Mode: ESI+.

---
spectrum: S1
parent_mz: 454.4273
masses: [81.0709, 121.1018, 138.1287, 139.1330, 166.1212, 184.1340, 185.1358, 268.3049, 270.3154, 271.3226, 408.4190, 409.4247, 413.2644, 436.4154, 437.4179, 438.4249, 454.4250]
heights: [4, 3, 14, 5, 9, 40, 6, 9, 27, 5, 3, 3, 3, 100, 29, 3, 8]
annotation: ["C6H9+", null, "C9H16N+", null, null, "C10H18NO2+", null, null, "C18H40N+", null, null, null, null, "C28H54NO2+ (loss of H2O)", null, null, "C28H56NO3+ (precursor)"]
Interpretation: Tentatively 10-(octadecylamino)-10-oxodecanoic acid, CCCCCCCCCCCCCCCCCCNC(=O)CCCCCCCCC(=O)O or a related isomer (C28H55NO3, [M+H]+). Likely class: Fatty Acyls. Retention 7.9 min.
Chance of each structure for C28H55NO3 [M+H]+: 0.66 10-(octadecylamino)-10-oxodecanoic acid, CCCCCCCCCCCCCCCCCCNC(=O)CCCCCCCCC(=O)O; 0.34 something else

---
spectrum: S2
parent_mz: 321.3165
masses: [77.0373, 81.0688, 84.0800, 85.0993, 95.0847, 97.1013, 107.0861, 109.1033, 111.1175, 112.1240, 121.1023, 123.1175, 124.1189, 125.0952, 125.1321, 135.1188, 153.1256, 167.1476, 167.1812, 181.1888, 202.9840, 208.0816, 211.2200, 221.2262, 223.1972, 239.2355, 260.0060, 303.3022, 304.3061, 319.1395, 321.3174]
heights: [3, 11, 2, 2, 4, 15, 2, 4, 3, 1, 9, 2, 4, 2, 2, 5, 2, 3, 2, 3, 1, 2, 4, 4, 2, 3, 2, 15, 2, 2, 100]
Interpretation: Fragments with one fitting formula: 125.1321 C9H17+, 123.1175 C9H15+, 111.1175 C8H15+, 107.0861 C8H11+, 97.1013 C7H13+, 84.0800 C5H10N+. No confident formula. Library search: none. Retention 7.9 min.

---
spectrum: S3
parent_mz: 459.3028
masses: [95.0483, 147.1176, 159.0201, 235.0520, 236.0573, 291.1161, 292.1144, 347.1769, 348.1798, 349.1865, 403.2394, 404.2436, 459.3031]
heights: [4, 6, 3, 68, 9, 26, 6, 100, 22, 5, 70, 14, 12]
annotation: [null, "C11H15+", null, "C12H12O3P+", null, "C16H20O3P+", null, "C20H28O3P+", null, null, "C24H36O3P+ (loss of C4H8)", null, null]
Interpretation: C28H44O3P+; most likely C28H43O3P as [M+H]+. No structure assigned. Likely class: Benzene and substituted derivatives. Retention 7.9 min.
Chance of each structure for C28H43O3P [M+H]+: 0.49 bis(2,4-ditert-butylphenyl) hydrogen phosphite, CC(C)(C)c1ccc(OP(O)Oc2ccc(C(C)(C)C)cc2C(C)(C)C)c(C(C)(C)C)c1; 0.03 bis(3,5-ditert-butylphenyl) hydrogen phosphite, CC(C)(C)c1cc(OP(O)Oc2cc(C(C)(C)C)cc(C(C)(C)C)c2)cc(C(C)(C)C)c1; 0.03 bis(3,4-ditert-butylphenyl) hydrogen phosphite, CC(C)(C)c1ccc(OP(O)Oc2ccc(C(C)(C)C)c(C(C)(C)C)c2)cc1C(C)(C)C; 0.45 something else

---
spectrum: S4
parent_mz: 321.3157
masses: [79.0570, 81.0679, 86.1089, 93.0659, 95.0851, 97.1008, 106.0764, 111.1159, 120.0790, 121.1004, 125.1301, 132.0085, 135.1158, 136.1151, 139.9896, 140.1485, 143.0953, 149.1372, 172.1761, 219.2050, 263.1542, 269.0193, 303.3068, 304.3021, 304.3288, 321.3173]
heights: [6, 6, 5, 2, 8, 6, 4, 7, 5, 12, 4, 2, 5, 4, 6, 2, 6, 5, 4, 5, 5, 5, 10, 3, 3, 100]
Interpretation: Fragments with one fitting formula: 121.1004 C9H13+, 111.1159 C8H15+, 97.1008 C7H13+, 95.0851 C7H11+. No confident formula. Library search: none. Retention 7.9 min.

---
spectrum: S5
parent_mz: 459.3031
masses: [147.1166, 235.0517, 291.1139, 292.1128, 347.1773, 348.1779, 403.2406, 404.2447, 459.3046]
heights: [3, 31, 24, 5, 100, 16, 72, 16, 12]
annotation: [null, "C12H12O3P+", "C16H20O3P+", null, "C20H28O3P+", null, "C24H36O3P+ (loss of C4H8)", null, "C28H44O3P+ (precursor)"]
Interpretation: C28H44O3P+; most likely C28H43O3P as [M+H]+. No structure assigned. Retention 7.9 min.
Chance of each structure for C28H43O3P [M+H]+: 0.49 bis(2,4-ditert-butylphenyl) hydrogen phosphite, CC(C)(C)c1ccc(OP(O)Oc2ccc(C(C)(C)C)cc2C(C)(C)C)c(C(C)(C)C)c1; 0.03 bis(3,5-ditert-butylphenyl) hydrogen phosphite, CC(C)(C)c1cc(OP(O)Oc2cc(C(C)(C)C)cc(C(C)(C)C)c2)cc(C(C)(C)C)c1; 0.03 bis(3,4-ditert-butylphenyl) hydrogen phosphite, CC(C)(C)c1ccc(OP(O)Oc2ccc(C(C)(C)C)c(C(C)(C)C)c2)cc1C(C)(C)C; 0.45 something else

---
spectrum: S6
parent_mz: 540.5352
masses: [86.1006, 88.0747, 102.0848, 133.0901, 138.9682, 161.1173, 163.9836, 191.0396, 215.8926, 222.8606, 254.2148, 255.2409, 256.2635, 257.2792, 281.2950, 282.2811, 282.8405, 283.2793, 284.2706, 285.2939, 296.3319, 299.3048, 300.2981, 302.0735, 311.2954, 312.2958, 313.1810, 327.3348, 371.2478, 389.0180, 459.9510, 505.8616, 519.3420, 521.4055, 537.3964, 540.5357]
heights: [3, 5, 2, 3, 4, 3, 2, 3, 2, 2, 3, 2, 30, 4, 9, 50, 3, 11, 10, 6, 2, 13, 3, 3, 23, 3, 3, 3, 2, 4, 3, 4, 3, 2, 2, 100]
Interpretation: Best ion formula, uncertain: C34H70NO3+. Retention 8.0 min.

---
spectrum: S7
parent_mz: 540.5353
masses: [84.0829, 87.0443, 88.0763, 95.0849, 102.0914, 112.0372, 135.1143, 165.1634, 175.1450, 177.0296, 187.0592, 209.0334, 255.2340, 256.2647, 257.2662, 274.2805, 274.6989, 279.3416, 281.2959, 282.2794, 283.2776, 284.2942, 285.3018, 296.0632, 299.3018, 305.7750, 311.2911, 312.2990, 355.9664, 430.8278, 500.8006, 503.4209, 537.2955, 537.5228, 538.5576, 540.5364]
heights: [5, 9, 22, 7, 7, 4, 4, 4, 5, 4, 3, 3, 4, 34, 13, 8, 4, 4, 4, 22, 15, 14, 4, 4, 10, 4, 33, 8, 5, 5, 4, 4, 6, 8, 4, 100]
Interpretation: Best ion formula, uncertain: C34H70NO3+. Retention 8.0 min.

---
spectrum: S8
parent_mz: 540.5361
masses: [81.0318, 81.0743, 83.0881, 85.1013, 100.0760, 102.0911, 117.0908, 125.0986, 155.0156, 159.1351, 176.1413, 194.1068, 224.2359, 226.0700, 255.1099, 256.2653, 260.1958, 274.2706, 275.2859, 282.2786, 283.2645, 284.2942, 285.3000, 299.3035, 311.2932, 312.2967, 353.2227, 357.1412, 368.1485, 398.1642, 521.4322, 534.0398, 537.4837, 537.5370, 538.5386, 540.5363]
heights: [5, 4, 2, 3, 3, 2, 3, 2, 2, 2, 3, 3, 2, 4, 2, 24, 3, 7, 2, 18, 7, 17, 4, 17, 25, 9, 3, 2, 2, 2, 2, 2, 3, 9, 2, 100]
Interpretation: Best ion formula, uncertain: C34H70NO3+. Retention 8.1 min.

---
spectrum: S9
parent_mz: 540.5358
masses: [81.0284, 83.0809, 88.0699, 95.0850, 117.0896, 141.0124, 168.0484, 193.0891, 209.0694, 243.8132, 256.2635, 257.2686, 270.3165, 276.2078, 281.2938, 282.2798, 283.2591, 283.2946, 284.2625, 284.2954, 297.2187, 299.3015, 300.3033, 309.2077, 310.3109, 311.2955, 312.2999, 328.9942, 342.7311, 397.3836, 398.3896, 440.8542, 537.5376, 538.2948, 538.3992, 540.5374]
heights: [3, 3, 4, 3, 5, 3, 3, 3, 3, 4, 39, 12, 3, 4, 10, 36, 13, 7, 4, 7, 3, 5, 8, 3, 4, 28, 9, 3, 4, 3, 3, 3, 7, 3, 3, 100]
annotation: [null, null, null, "C7H11+", null, null, null, null, null, null, "C16H34NO+", null, "C18H40N+", null, null, "C18H36NO+", null, null, null, "C18H38NO+", null, null, null, null, "C20H40NO+", "C20H39O2+", null, null, null, null, null, null, null, null, null, "C34H70NO3+ (precursor)"]
Interpretation: Best ion formula, uncertain: C34H70NO3+. Retention 8.1 min.

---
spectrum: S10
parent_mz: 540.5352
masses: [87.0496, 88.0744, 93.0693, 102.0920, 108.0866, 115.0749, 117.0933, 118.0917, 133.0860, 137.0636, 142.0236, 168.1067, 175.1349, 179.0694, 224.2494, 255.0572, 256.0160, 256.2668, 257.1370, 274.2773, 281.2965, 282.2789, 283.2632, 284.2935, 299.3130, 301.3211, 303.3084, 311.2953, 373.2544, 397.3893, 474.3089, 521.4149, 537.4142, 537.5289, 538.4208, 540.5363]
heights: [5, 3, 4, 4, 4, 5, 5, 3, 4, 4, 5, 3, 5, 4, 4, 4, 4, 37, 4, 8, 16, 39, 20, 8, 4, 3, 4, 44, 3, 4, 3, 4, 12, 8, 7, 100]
annotation: [null, null, "C7H9+", "C5H12NO+", null, "C6H11O2+", null, null, null, null, null, null, null, null, null, null, null, null, null, null, null, "C18H36NO+", "C18H35O2+", "C18H38NO+", null, null, null, "C20H39O2+", null, null, null, null, null, null, null, "C34H70NO3+ (precursor)"]
Interpretation: Best ion formula, uncertain: C34H70NO3+. Retention 8.1 min.

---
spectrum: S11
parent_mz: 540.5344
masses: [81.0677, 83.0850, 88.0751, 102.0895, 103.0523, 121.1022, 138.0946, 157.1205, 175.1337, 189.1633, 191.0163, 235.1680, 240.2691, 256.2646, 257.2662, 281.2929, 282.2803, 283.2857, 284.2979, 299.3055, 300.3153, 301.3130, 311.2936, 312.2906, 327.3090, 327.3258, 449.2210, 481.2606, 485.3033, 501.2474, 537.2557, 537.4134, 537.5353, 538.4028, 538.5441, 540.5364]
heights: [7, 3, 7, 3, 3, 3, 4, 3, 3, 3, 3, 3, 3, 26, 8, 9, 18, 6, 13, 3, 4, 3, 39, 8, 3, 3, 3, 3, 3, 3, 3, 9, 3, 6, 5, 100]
annotation: [null, "C6H11+", "C4H10NO+", null, null, "C9H13+", null, null, "C9H19O3+", "C14H21+", null, null, "C16H34N+", "C16H34NO+", null, null, "C18H36NO+", null, null, null, null, null, "C20H39O2+", "C19H38NO2+", null, "C21H43O2+", null, null, null, null, null, null, null, null, null, "C34H70NO3+ (precursor)"]
Interpretation: Best ion formula, uncertain: C34H70NO3+. Retention 8.2 min.

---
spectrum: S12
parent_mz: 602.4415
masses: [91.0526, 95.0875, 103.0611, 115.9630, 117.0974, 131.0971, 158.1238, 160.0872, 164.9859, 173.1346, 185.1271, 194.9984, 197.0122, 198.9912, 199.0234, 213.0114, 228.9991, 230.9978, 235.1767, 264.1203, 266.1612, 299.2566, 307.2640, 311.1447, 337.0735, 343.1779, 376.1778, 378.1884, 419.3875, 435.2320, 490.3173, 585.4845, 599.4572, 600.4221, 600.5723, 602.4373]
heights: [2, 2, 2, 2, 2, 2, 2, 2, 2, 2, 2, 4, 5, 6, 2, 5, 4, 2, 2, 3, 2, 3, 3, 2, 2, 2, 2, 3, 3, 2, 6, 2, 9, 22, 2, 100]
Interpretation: Best ion formula, uncertain: C36H60NO6+. Retention 8.3 min.

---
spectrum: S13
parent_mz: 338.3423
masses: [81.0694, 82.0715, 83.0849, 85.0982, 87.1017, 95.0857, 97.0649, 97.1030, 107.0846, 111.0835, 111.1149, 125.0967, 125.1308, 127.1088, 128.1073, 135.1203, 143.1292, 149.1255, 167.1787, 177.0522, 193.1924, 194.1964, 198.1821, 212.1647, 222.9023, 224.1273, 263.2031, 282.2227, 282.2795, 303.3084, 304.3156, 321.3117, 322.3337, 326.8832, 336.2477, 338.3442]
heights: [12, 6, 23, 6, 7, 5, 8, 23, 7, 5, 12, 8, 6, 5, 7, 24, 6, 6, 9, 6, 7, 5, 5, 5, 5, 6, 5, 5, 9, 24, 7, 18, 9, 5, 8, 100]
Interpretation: The ion is C22H44NO+. Retention 8.4 min.

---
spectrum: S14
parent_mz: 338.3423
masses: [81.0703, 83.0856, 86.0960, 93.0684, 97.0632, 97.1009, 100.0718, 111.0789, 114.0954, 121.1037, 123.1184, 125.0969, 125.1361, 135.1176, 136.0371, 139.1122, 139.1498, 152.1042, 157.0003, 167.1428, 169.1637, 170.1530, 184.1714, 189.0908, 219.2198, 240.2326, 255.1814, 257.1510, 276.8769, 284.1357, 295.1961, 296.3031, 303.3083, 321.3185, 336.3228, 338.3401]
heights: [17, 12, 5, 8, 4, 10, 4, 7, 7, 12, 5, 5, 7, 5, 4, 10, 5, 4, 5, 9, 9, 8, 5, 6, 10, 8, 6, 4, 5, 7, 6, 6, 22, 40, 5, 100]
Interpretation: The ion is C22H44NO+. Retention 8.4 min.

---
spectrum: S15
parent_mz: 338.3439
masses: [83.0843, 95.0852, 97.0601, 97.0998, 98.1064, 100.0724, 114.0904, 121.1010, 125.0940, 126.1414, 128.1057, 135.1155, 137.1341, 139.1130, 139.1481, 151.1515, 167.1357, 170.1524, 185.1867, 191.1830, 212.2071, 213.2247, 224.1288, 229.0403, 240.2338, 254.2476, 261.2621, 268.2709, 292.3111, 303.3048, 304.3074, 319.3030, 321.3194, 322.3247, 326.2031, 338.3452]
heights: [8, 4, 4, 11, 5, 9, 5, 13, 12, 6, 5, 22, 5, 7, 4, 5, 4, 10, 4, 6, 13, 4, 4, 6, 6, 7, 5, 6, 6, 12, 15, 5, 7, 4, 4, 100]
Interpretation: Fragments with one fitting formula: 139.1481 C10H19+, 121.1010 C9H13+, 95.0852 C7H11+. No confident formula. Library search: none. Retention 8.4 min.

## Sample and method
Mass spectrometer: maXis
Run type: blank
Method: RP C18 LC-MS/MS positive, maXis qTOF
Project: AMG 500 antibiotics 09222016
MassIVE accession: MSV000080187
